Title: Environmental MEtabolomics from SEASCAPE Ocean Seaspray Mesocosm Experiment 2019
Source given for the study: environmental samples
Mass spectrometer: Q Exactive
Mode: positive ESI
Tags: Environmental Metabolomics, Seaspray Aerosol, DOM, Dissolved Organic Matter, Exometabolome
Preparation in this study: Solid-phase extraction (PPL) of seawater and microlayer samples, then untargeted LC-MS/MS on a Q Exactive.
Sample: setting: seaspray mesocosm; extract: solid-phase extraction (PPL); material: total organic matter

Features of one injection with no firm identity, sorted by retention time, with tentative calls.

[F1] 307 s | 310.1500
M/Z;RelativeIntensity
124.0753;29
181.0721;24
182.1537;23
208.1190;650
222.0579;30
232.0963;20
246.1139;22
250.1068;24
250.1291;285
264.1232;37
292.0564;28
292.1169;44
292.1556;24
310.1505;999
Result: Peaks explained: 250.1291 C11H16N5O2+, 208.1190 C9H14N5O+, 124.0753 C7H10NO+. Best ion formula, uncertain: C13H20N5O4+. Confidence 0.60.

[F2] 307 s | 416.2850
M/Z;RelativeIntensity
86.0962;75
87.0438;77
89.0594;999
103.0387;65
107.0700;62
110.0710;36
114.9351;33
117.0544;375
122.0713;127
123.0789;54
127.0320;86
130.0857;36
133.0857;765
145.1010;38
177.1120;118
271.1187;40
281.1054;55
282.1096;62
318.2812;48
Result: Assigned ions: 177.1120 C8H17O4+, 133.0857 C6H13O3+, 117.0544 C5H9O3+, 89.0594 C4H9O2+. C18H42NO9+; most likely C18H38O9 as [M+NH4]+. No structure assigned. Confidence 0.81.

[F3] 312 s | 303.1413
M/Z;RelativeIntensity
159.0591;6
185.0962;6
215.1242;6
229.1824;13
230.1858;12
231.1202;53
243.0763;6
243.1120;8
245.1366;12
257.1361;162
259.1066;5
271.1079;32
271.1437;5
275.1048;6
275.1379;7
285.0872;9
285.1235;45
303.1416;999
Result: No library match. Ranked ion formulas (unconfirmed): C18H23O2S+ 0.26. Losses from the precursor: CH2O2 to 257.1361.

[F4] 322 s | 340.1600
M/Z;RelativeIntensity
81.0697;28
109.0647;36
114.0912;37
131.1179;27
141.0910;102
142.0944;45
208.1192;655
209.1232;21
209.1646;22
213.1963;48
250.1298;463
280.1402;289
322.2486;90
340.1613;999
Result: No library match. No formula scored well. Fragments with one fitting formula: 141.0910 C8H13O2+, 114.0912 C6H12NO+, 109.0647 C7H9O+.

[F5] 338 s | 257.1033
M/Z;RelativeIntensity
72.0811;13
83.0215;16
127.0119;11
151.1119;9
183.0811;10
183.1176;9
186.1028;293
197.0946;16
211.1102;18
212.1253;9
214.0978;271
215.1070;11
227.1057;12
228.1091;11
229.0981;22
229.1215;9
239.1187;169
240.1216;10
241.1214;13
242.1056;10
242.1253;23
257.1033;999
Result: Best ion formula, uncertain: C13H13N4O2+. This scan alone may not settle the call. Confidence 0.73.
Ranked candidates for C13H12N4O2 [M+H]+: Lumiflavin, Cc1cc2nc3c(O)nc(=O)nc-3n(C)c2cc1C: 12%; 1,7,8-trimethylbenzo[g]pteridine-2,4-dione, Cc1cc2nc3c(=O)[nH]c(=O)n(C)c3nc2cc1C: 3%; other: 85%

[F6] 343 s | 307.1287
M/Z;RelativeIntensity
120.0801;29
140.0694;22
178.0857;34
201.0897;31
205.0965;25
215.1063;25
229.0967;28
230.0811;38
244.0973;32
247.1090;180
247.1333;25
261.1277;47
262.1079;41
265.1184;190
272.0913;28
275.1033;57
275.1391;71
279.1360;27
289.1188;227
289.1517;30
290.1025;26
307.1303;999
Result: Assigned ions: 289.1188 C15H17N2O4+, 275.1033 C14H15N2O4+, 265.1184 C13H17N2O4+, 262.1079 C14H16NO4+, 230.0811 C13H12NO3+, 178.0857 C10H12NO2+. C15H19N2O5+; most likely C15H18N2O5 as [M+H]+. No structure assigned. Confidence 0.84.

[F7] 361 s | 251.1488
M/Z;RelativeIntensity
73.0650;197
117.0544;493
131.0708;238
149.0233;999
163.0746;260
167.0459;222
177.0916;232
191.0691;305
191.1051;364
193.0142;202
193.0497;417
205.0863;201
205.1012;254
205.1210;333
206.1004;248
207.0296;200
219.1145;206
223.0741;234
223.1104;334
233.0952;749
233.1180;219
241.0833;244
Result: Best ion formula, uncertain: C11H23O6+. The call may need more than this one scan.

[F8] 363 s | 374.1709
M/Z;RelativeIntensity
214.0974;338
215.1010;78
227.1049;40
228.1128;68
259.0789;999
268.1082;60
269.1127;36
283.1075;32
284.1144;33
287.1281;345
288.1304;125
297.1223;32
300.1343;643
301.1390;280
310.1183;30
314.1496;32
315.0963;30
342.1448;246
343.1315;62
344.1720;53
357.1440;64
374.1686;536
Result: C19H24N3O5+; most likely C19H23N3O5 as [M+H]+. No structure assigned. This scan alone may not settle the call. Confidence 0.89.
